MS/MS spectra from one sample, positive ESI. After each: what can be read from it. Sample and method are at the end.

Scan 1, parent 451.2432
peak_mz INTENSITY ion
305.1134 100 C15H17N2O5+
291.0975 38 C14H15N2O5+
417.2390 34
300.1959 27 C19H26NO2+
273.0867 19
401.2086 17 C22H29N2O5+
304.1900 17 C18H26NO3+
318.2082 15 C22H26N2+•
272.2010 13 C18H26NO+
323.1252 12 C15H19N2O6+
433.2342 7 C23H33N2O6+
401.3335 7
394.4207 6
433.3146 5
382.1893 5
194.0994 5
407.8218 5
381.9298 5
Call: Ion formula probably C23H35N2O7+. Retention time: 66.5 min. Energy setting: 35.

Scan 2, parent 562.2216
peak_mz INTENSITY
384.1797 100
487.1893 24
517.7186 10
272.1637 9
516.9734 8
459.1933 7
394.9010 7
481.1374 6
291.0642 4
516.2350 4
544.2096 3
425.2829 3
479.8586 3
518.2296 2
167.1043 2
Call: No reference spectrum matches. Tentative formulas, best first: C28H37NO9P+ 0.33. Losses from the precursor: C2H5NO2 to 487.1893. Retention time: 70.3 min. Energy setting: 35.

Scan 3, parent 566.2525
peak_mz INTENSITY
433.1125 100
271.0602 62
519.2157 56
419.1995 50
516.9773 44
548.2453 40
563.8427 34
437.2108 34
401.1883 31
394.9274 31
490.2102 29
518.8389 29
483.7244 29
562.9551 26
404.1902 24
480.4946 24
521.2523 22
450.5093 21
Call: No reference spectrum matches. Formula: undetermined. Losses from the precursor: C5H7NO3 to 437.2108. Retention time: 68.4 min. Energy setting: 35.

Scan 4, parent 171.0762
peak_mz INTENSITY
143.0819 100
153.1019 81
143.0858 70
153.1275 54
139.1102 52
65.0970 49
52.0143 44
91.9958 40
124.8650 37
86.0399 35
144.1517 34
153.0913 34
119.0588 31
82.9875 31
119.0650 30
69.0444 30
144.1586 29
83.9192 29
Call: Ion formula probably C7H11N2O3+. Much of the strong signal is not assigned to this ion. Retention time: 67.3 min. Energy setting: 35.

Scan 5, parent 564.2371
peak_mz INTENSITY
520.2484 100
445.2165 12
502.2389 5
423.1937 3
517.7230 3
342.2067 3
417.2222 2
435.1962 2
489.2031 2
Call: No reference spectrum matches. Tentative formulas, best first: C21H39N3NaO13+ 0.35; C27H38N3O8S+ 0.14. Losses from the precursor: CO2 to 520.2484. Retention time: 67.6 min. Energy setting: 35.

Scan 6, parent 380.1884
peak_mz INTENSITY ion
241.1586 100 C17H21O+
275.1464 73 C17H23OS+
362.1787 42 C20H28NO3S+
242.1620 37
273.1308 33 C17H21OS+
276.1498 27
259.1693 13 C17H23O2+
363.1822 12
293.1569 12 C17H25O2S+
274.1342 11
316.1731 8 C19H26NOS+
334.1839 5 C19H28NO2S+
290.1573 5 C17H24NOS+
143.0855 4 C11H11+
176.0377 4 C6H10NO3S+
167.0855 4
291.1414 3
122.0270 3
Call: Ion formula probably C20H30NO4S+. Retention time: 64.5 min. Energy setting: 35.

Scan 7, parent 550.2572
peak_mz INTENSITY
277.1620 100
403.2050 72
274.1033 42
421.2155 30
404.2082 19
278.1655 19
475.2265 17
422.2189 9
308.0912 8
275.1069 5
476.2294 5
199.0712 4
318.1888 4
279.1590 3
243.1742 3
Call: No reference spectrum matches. Tentative formulas, best first: C27H40N3O7S+ 0.27. Losses from the precursor: C2H5NO2 to 475.2265, C5H7NO3 to 421.2155. Retention time: 68.8 min. Energy setting: 35.

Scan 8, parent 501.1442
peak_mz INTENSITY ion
321.0820 100 C12H17O10+
339.0925 83 C12H19O11+
325.1129 47 C12H21O10+
303.0714 22 C12H15O9+
163.0601 19 C6H11O5+
483.1351 12 C18H27O15+
481.1356 7
480.4946 5
483.0745 5
129.1250 3
325.1963 3
480.8132 3
325.2336 3
482.9623 3
481.5668 3
480.7125 3
197.9881 3
482.8540 2
Call: Ion formula probably C18H29O16+. Retention time: 64.7 min. Energy setting: 35.

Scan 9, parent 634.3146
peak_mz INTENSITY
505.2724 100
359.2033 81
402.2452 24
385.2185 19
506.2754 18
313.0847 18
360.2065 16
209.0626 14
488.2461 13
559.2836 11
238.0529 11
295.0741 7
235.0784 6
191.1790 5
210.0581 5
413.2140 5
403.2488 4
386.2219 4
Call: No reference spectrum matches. Tentative formulas, best first: C32H48N3O8S+ 0.22. Losses from the precursor: C2H5NO2 to 559.2836, C5H7NO3 to 505.2724. Retention time: 69.7 min. Energy setting: 35.

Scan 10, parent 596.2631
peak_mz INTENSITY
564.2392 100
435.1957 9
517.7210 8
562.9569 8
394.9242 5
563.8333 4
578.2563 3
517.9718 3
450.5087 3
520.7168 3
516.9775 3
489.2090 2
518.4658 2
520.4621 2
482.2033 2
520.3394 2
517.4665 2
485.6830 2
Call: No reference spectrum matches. Tentative formulas, best first: C36H38NO7+ 0.45. Losses from the precursor: CH4O to 564.2392. Retention time: 67.1 min. Energy setting: 35.

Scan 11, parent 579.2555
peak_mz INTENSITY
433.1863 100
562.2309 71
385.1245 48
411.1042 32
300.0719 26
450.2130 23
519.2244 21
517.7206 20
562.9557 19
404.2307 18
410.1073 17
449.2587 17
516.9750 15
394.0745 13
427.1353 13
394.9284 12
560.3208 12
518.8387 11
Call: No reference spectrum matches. Tentative formulas, best first: C28H39N2O11+ 0.31. Losses from the precursor: NH3 to 562.2309, C5H7NO3 to 450.2130. Retention time: 68.6 min. Energy setting: 35.

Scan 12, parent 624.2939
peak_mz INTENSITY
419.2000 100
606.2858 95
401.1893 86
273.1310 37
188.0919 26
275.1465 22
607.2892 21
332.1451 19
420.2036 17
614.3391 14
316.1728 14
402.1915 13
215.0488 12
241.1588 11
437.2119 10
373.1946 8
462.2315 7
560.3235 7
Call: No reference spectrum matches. Tentative formulas, best first: C30H46N3O9S+ 0.19. Losses from the precursor: H2O to 606.2858. Retention time: 64.2 min. Energy setting: 35.

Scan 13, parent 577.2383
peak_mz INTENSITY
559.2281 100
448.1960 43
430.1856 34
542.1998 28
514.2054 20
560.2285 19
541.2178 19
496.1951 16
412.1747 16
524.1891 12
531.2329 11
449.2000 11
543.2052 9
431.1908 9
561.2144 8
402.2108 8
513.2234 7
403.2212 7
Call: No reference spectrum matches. Tentative formulas, best first: C28H37N2O11+ 0.81. If right, neutral C28H36N2O11, [M+H]+. Assuming C28H37N2O11+: main product ions: 559.2281 C28H35N2O10+, 542.1998 C28H32NO10+, 541.2178 C28H33N2O9+, 531.2329 C27H35N2O9+, 514.2054 C27H32NO9+, 513.2234 C27H33N2O8+, 496.1951 C27H30NO8+, 448.1960 C23H30NO8+, 430.1856 C23H28NO7+, 412.1747 C23H26NO6+, 403.2212 C22H31N2O5+, 402.2108 C19H32NO8+. Losses from the precursor: H2O to 559.2281, H2O + NH3 to 542.1998, 2 H2O to 541.2178, C5H7NO3 to 448.1960. Retention time: 67.9 min. Energy setting: 35.

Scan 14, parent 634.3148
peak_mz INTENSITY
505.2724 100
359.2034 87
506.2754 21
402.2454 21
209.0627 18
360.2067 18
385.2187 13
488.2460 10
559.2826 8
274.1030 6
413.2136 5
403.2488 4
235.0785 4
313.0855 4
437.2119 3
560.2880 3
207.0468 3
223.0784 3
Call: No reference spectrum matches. Tentative formulas, best first: C32H48N3O8S+ 0.39. Losses from the precursor: C5H7NO3 to 505.2724. Retention time: 67.4 min. Energy setting: 35.

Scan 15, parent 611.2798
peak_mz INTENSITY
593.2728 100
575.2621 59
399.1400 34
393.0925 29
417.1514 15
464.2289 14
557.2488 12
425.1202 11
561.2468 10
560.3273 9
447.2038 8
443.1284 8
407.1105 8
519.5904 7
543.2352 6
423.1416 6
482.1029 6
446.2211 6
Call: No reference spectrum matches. Tentative formulas, best first: C29H43N2O12+ 0.58. If right, neutral C29H42N2O12, [M+H]+. Assuming C29H43N2O12+: assigned ions: 593.2728 C29H41N2O11+, 575.2621 C29H39N2O10+, 561.2468 C28H37N2O10+, 557.2488 C29H37N2O9+, 543.2352 C28H35N2O9+, 464.2289 C24H34NO8+, 443.1284 C18H23N2O11+, 425.1202 C18H21N2O10+, 423.1416 C19H23N2O9+, 417.1514 C17H25N2O10+, 399.1400 C17H23N2O9+, 393.0925 C17H17N2O9+. Losses from the precursor: 3 H2O to 557.2488. Retention time: 69.7 min. Energy setting: 35.

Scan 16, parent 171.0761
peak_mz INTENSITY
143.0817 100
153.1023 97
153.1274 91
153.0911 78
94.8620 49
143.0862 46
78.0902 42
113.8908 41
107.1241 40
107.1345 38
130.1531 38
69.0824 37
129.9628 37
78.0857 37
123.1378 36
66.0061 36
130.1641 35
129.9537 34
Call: Ion formula probably C7H11N2O3+. Much of the strong signal is not assigned to this ion. Retention time: 65.8 min. Energy setting: 35.

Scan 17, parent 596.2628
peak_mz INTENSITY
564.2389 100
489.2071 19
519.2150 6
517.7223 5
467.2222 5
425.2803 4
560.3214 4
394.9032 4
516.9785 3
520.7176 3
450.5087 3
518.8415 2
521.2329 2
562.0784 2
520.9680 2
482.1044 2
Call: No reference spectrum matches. Tentative formulas, best first: C36H38NO7+ 0.33. Losses from the precursor: CH4O to 564.2389. Retention time: 70.8 min. Energy setting: 35.

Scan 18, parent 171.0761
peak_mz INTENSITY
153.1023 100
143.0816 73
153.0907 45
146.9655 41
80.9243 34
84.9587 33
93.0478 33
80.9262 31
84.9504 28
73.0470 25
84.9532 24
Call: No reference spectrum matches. Formula: undetermined. Losses from the precursor: CO to 143.0816. Retention time: 64.0 min. Energy setting: 35.

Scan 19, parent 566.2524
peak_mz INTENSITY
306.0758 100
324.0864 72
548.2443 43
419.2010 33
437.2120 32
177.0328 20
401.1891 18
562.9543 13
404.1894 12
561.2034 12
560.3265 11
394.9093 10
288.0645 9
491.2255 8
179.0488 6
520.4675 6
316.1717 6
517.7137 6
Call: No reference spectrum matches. Tentative formulas, best first: C27H40N3O8S+ 0.34. Losses from the precursor: C5H7NO3 to 437.2120. Retention time: 66.2 min. Energy setting: 35.

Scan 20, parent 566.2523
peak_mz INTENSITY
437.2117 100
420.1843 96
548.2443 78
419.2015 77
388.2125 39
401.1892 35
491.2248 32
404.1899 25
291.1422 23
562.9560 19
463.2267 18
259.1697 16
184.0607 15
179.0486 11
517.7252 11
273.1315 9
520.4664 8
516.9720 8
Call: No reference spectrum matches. Tentative formulas, best first: C27H40N3O8S+ 0.52. If right, neutral C27H39N3O8S, [M+H]+. Assuming C27H40N3O8S+: peaks explained: 548.2443 C27H38N3O7S+, 463.2267 C24H35N2O5S+, 437.2117 C22H33N2O5S+, 420.1843 C22H30NO5S+, 419.2015 C22H31N2O4S+, 404.1899 C22H30NO4S+, 401.1892 C22H29N2O3S+, 291.1422 C17H23O2S+, 273.1315 C17H21OS+, 259.1697 C17H23O2+, 184.0607 C8H10NO4+. Losses from the precursor: C5H7NO3 to 437.2117. Retention time: 65.7 min. Energy setting: 35.

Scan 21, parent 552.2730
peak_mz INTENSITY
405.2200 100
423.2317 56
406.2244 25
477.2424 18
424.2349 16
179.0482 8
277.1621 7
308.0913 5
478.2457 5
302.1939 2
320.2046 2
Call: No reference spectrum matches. Tentative formulas, best first: C27H42N3O7S+ 0.24. Losses from the precursor: C2H5NO2 to 477.2424, C5H7NO3 to 423.2317. Retention time: 69.4 min. Energy setting: 35.

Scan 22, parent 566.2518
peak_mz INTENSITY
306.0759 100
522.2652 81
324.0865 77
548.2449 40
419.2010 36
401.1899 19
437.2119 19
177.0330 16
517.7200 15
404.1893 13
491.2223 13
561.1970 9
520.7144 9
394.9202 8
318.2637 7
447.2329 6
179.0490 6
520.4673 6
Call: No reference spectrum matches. Tentative formulas, best first: C35H36NO6+ 0.54; C27H40N3O8S+ 0.16. Assuming C35H36NO6+: main product ions: 548.2449 C35H34NO5+, 522.2652 C34H36NO4+, 491.2223 C33H31O4+, 447.2329 C32H31O2+, 437.2119 C30H29O3+, 419.2010 C30H27O2+, 401.1899 C30H25O+, 324.0865 C18H14NO5+, 306.0759 C18H12NO4+, 179.0490 C13H7O+. Retention time: 66.8 min. Energy setting: 35.

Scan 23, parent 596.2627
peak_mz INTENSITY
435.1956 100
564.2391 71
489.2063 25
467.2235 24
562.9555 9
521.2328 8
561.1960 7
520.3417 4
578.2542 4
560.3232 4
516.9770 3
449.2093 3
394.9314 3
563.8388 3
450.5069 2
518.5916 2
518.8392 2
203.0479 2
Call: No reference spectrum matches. Tentative formulas, best first: C36H38NO7+ 0.58. Assuming C36H38NO7+: main product ions: 564.2391 C35H34NO6+, 521.2328 C34H33O5+, 489.2063 C33H29O4+, 467.2235 C31H31O4+, 435.1956 C30H27O3+. Retention time: 66.4 min. Energy setting: 35.

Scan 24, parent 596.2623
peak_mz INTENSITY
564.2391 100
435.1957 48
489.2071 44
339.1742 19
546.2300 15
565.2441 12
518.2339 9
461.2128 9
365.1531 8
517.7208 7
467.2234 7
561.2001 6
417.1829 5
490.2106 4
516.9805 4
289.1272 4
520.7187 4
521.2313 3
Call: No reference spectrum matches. Tentative formulas, best first: C36H38NO7+ 0.09. Retention time: 65.4 min. Energy setting: 35.

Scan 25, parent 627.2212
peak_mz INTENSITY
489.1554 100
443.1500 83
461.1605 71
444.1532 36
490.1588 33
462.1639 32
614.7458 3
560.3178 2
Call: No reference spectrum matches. Tentative formulas, best first: C29H40O13P+ 0.19. Retention time: 68.2 min. Energy setting: 35.

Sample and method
Listed for the study as a whole: Petroselinum crispum, blank sample
Mass spectrometer: LTQ-FT (Thermo Fisher Scientific)
This injection: treatment: cultivation shelf grown; tissue: root; cultivar: Paramount
Title: LC-MS analysis of parsley
Accession: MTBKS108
